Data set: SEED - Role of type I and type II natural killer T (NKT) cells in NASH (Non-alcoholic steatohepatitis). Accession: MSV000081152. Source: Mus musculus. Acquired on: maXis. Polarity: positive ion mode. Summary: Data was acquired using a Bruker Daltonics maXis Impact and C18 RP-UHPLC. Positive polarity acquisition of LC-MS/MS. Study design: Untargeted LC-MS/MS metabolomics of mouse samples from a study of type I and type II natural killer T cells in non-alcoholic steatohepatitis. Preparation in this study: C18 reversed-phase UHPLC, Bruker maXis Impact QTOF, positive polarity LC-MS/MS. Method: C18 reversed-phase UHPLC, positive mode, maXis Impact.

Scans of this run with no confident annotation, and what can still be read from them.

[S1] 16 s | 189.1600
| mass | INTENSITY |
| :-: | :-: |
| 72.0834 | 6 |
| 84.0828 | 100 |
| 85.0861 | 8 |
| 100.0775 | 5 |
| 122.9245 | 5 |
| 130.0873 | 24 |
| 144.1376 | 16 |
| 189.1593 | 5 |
Ion formula probably C9H21N2O2+. The call may need more than this one scan. Much of the strong signal is not assigned to this ion.

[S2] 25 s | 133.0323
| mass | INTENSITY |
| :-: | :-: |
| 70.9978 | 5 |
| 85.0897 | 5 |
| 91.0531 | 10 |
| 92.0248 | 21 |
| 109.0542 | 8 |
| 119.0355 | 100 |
Unknown.

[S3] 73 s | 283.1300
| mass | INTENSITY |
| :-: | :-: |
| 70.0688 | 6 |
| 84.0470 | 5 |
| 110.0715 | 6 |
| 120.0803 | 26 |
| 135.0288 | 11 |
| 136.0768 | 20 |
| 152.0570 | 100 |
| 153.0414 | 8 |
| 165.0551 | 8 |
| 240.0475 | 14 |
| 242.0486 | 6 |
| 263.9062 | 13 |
Composition C13H19N2O5+; not identified further. This scan alone may not settle the call.

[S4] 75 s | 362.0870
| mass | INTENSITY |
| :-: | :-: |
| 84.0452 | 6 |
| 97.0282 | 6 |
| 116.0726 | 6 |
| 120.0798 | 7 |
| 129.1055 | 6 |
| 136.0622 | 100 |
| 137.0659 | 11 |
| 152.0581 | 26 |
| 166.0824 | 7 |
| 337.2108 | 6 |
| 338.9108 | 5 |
Ion formula probably C11H17N5O7P+. (p = 0.57).
Annotated peaks: 84.0452 C4H6NO+; 97.0282 C5H5O2+; 136.0622 C5H6N5+; 166.0824 C4H12N3O4+
Possible structures for C11H16N5O7P [M+H]+ (probability): COP(=O)(O)OC1C(CO)OC(n2cnc3c(N)ncnc32)C1O: 30%; COP(=O)(O)OCC1OC(n2cnc3c(N)ncnc32)C(O)C1O: 3%; something else: 67%

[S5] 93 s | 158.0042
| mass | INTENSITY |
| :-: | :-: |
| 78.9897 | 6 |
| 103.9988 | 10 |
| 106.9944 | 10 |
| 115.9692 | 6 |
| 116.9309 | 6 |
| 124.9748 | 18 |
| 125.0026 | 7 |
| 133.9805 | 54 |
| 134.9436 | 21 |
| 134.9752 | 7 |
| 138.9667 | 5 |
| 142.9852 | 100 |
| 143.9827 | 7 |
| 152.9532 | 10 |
Likely inorganic or metal-containing ion. (p = 0.80)

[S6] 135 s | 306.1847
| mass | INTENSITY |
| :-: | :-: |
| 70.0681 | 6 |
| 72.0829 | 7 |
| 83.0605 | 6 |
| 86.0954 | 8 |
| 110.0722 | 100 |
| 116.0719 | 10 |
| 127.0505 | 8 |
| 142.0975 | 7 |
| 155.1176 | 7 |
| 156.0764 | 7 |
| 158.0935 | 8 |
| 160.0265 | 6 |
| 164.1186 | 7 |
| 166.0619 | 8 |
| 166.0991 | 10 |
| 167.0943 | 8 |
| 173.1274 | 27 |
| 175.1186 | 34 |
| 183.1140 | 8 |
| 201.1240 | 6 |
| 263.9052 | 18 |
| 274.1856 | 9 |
Low-mass fragments fit 142.0975 C6H12N3O+, 83.0605 C4H7N2+.

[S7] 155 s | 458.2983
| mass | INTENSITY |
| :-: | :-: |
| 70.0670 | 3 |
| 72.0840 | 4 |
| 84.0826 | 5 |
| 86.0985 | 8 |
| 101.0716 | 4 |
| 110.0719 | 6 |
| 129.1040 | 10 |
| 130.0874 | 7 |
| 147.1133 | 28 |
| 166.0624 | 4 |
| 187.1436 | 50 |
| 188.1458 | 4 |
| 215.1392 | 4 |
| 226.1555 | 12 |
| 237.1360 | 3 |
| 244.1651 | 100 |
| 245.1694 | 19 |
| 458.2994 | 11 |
Composition C21H40N5O6+; not identified further.

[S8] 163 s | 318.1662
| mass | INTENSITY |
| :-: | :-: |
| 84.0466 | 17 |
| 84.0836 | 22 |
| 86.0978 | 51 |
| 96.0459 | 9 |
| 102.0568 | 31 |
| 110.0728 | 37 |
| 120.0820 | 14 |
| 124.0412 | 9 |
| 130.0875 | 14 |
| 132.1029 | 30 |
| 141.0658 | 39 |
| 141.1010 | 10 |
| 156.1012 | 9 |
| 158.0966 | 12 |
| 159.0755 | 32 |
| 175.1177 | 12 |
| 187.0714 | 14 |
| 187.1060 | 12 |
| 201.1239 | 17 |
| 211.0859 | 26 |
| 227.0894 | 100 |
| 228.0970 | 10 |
Composition C13H24N3O6+; not identified further. This scan alone may not settle the call.

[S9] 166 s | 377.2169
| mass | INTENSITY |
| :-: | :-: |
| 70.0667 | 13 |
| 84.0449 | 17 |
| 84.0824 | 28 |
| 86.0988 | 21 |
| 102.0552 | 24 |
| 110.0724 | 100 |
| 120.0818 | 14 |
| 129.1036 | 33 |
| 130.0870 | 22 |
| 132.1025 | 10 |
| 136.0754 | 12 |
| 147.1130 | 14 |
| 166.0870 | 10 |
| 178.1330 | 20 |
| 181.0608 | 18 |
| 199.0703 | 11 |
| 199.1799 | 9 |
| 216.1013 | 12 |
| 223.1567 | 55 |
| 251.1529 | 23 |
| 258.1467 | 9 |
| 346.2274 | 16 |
Low-mass fragments fit 166.0870 C9H12NO2+, 147.1130 C6H15N2O2+, 132.1025 C6H14NO2+, 130.0870 C6H12NO2+, 102.0552 C4H8NO2+, 84.0449 C4H6NO+. Possible markers: 84.0449 (glutamate or glutamine fragment).

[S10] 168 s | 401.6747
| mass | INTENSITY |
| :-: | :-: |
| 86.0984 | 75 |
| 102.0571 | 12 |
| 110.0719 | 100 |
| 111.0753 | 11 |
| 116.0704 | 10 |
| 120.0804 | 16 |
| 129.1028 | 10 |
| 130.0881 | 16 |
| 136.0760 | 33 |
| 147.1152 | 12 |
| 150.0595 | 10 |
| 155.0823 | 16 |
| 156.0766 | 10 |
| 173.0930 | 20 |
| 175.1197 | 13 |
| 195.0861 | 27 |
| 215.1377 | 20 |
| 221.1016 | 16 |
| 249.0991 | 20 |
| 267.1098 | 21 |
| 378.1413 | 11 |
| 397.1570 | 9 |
Low-mass fragments fit 173.0930 C7H13N2O3+, 155.0823 C7H11N2O2+, 136.0760 C8H10NO+, 129.1028 C6H13N2O+, 116.0704 C5H10NO2+, 110.0719 C5H8N3+. Possible markers: 136.0760 (tyrosine immonium), 110.0719 (histidine immonium).

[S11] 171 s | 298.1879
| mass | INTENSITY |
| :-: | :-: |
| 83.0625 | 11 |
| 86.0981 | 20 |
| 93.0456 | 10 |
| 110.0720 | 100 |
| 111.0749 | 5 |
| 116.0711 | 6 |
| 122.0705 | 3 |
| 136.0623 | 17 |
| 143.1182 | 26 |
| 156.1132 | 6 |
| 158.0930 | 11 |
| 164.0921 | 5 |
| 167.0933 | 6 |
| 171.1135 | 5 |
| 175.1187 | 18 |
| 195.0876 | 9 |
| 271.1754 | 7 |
Low-mass fragments fit 171.1135 C8H15N2O2+, 167.0933 C7H11N4O+, 158.0930 C6H12N3O2+, 156.1132 C7H14N3O+, 143.1182 C7H15N2O+, 136.0623 C5H6N5+, 110.0720 C5H8N3+, 93.0456 C5H5N2+. Possible markers: 136.0623 (protonated adenine), 110.0720 (histidine immonium). Tentative formulas, best first: C13H24N5O3+ 0.24.

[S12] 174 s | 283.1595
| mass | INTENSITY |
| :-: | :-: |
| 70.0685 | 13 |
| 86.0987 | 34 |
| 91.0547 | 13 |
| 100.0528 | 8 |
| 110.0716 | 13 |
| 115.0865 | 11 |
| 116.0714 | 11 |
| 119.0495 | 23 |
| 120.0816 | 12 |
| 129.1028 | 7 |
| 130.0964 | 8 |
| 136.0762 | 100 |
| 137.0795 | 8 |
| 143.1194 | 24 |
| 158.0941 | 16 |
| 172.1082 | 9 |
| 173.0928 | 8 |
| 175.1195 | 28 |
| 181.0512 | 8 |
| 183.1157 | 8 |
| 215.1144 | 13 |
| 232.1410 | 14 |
Low-mass fragments fit 136.0762 C8H10NO+, 129.1028 C6H13N2O+, 115.0865 C5H11N2O+, 110.0716 C5H8N3+, 91.0547 C7H7+. Possible markers: 136.0762 (tyrosine immonium).

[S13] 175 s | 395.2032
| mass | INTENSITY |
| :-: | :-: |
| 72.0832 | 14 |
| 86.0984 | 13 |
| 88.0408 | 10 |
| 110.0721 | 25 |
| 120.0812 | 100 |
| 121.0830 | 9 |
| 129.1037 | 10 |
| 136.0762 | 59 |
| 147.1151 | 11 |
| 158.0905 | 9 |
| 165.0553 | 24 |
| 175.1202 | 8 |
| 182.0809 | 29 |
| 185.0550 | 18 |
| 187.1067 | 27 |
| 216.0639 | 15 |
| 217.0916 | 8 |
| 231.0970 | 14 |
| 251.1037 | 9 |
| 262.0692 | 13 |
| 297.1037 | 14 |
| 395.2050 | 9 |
Low-mass fragments fit 136.0762 C8H10NO+. Possible markers: 136.0762 (tyrosine immonium).

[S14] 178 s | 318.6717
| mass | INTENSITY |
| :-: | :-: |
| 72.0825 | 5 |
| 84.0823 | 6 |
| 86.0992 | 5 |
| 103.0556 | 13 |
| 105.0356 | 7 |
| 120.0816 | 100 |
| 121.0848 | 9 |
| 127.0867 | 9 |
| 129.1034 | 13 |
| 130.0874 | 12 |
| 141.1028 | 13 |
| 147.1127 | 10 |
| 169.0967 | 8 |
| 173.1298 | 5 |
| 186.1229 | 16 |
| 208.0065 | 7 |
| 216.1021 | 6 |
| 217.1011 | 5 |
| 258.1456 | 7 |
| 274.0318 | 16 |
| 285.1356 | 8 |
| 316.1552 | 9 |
Not annotated.

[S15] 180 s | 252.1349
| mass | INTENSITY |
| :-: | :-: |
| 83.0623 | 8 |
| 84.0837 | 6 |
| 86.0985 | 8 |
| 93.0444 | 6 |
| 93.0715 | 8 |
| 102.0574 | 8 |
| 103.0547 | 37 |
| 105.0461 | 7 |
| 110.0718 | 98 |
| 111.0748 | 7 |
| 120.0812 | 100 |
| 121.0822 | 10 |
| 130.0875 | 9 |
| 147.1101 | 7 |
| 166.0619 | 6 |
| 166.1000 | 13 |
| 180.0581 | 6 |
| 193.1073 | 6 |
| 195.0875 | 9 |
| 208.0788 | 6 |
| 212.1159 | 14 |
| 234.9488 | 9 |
Low-mass fragments fit 110.0718 C5H8N3+, 103.0547 C8H7+, 93.0444 C5H5N2+. Possible markers: 110.0718 (histidine immonium). Tentative formulas, best first: C12H18N3O3+ 0.22.
